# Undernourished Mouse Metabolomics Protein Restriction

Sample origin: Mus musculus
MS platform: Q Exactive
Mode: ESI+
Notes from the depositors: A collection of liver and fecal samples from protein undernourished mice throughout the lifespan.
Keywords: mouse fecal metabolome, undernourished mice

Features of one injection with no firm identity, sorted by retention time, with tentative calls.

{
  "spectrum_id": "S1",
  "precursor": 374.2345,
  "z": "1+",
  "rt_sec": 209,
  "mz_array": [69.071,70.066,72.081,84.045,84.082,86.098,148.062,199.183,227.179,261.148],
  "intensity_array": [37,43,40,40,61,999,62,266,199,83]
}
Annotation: Fragments with one fitting formula: 86.098 C5H12N+, 84.082 C5H10N+.

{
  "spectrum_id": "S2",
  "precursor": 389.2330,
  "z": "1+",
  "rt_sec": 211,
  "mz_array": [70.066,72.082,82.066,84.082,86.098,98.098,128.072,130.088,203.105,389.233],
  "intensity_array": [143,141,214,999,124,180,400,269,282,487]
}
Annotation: Fragments with one fitting formula: 98.098 C6H12N+, 86.098 C5H12N+, 84.082 C5H10N+, 82.066 C5H8N+, 72.082 C4H10N+, 70.066 C4H8N+.

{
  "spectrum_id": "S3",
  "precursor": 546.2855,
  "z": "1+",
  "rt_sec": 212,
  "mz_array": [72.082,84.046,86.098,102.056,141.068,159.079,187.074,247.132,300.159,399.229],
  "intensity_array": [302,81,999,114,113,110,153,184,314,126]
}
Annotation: Fragments with one fitting formula: 102.056 C4H8NO2+, 86.098 C5H12N+, 84.046 C4H6NO+, 72.082 C4H10N+.

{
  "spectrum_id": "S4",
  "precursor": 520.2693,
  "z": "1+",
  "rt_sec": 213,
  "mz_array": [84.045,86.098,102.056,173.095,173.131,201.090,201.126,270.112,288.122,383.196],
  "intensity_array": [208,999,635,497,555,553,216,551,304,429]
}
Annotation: Fragments with one fitting formula: 102.056 C4H8NO2+, 86.098 C5H12N+, 84.045 C4H6NO+.

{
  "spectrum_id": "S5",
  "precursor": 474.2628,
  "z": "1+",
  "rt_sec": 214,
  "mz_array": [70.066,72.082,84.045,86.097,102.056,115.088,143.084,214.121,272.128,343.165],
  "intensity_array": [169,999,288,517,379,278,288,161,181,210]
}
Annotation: Fragments with one fitting formula: 86.097 C5H12N+, 84.045 C4H6NO+, 72.082 C4H10N+, 70.066 C4H8N+.

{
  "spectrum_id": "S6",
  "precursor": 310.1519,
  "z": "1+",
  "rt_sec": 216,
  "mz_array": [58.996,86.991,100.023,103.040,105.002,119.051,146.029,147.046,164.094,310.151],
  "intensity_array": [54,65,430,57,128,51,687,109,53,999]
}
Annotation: Unknown.

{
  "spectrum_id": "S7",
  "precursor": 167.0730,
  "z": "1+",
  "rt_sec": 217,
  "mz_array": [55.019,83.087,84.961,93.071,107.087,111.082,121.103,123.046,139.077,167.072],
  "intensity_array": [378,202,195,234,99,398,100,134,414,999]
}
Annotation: Mass differences fit CO to 139.077. Fragments with one fitting formula: 111.082 C7H11O+, 107.087 C8H11+, 93.071 C7H9+, 55.019 C3H3O+.

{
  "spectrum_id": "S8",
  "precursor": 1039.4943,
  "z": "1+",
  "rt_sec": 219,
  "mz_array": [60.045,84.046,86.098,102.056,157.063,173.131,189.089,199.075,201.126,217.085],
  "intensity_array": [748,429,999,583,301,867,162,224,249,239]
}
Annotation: Fragments with one fitting formula: 102.056 C4H8NO2+, 86.098 C5H12N+, 84.046 C4H6NO+, 60.045 C2H6NO+.

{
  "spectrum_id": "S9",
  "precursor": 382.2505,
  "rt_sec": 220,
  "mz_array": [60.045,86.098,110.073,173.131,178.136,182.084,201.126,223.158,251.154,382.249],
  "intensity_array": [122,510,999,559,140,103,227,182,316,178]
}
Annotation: Fragments with one fitting formula: 86.098 C5H12N+, 60.045 C2H6NO+.

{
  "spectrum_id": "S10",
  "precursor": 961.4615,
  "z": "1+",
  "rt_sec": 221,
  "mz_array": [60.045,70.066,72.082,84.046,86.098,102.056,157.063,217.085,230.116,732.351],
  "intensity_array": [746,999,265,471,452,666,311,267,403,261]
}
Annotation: Fragments with one fitting formula: 102.056 C4H8NO2+, 86.098 C5H12N+, 84.046 C4H6NO+, 72.082 C4H10N+, 70.066 C4H8N+, 60.045 C2H6NO+.

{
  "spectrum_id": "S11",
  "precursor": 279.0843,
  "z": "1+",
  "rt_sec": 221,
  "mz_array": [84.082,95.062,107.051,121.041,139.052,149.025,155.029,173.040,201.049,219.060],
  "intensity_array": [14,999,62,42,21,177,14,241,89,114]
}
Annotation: Composition C12H16NaO6+; not identified further. Another ion of the same compound would help confirm this. Some main peaks are unassigned, so the spectrum may be mixed.

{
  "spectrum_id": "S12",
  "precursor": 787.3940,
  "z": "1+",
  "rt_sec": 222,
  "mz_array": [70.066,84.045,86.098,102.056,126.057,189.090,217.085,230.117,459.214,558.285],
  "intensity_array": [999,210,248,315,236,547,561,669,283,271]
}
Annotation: Fragments with one fitting formula: 86.098 C5H12N+, 84.045 C4H6NO+, 70.066 C4H8N+.

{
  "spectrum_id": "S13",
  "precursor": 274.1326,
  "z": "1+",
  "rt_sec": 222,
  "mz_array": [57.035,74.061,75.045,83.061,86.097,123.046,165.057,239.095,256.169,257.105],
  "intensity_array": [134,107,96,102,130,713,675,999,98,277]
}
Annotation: Mass differences fit NH3 to 257.105, H2O + NH3 to 239.095. Fragments with one fitting formula: 86.097 C5H12N+, 83.061 C4H7N2+, 75.045 C3H7O2+, 74.061 C3H8NO+, 57.035 C3H5O+.

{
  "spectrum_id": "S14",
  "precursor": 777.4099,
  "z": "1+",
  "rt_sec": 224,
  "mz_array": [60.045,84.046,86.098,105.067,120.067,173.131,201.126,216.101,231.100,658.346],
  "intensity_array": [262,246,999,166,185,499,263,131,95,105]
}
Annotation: Fragments with one fitting formula: 86.098 C5H12N+, 84.046 C4H6NO+, 60.045 C2H6NO+.

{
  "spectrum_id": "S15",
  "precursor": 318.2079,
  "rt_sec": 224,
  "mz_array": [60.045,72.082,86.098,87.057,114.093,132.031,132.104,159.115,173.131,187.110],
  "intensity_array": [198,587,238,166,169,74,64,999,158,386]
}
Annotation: Fragments with one fitting formula: 87.057 C3H7N2O+, 86.098 C5H12N+, 72.082 C4H10N+, 60.045 C2H6NO+.
